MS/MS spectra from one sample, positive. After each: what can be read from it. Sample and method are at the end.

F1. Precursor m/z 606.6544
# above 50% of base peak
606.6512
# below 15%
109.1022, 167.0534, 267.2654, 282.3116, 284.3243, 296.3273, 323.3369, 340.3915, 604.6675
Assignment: Low-mass fragments fit 109.1022 C8H13+. Observed at 532 s.

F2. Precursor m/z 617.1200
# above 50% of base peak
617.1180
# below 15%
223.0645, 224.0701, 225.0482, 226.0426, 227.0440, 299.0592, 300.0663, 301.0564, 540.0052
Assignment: Unknown. Observed at 532 s.

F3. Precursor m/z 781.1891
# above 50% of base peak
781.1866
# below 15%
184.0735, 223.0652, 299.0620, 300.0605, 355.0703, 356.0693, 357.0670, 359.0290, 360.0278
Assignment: Likely siloxane background ion. Confidence 0.95. Observed at 540 s.

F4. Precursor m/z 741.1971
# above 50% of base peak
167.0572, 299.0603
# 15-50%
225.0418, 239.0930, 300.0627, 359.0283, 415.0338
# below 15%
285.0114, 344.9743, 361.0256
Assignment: Likely siloxane background ion. Confidence 0.95. Observed at 543 s.

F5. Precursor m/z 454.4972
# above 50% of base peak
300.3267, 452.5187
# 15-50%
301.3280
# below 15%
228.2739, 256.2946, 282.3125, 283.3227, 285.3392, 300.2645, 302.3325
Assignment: Ion formula probably C30H64NO+. Confidence 0.81. Observed at 544 s.
Assigned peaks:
  300.3267 C19H42NO+

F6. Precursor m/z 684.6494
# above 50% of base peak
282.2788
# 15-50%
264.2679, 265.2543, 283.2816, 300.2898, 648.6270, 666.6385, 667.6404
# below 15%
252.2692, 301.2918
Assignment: Tentatively the lipid Cer 42:0;O4 (C42H85NO5, [M+H]+). Confidence 0.53. Observed at 546 s.
Assigned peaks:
  252.2692 C17H34N+
  264.2679 C18H34N+
  265.2543 C18H33O+
  282.2788 C18H36NO+
  300.2898 C18H38NO2+
  648.6270 C42H82NO3+ loss of 2 H2O
  666.6385 C42H84NO4+ loss of H2O

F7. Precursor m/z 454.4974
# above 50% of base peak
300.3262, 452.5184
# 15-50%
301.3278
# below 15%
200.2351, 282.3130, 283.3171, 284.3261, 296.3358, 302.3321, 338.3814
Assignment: Ion formula probably C30H64NO+. Confidence 0.81. Observed at 546 s.
Assigned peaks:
  300.3262 C19H42NO+

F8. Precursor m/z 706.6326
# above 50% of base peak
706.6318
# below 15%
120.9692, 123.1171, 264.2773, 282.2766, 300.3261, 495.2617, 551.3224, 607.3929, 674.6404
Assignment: Ion formula C42H85NNaO5+; adduct and structure open. Another ion of the same compound would help confirm this. Observed at 546 s.

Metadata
Acquired on: maXis
Sample metadata: method: C18 reversed phase, ESI positive, maXis Q-TOF; run type: blank
Title: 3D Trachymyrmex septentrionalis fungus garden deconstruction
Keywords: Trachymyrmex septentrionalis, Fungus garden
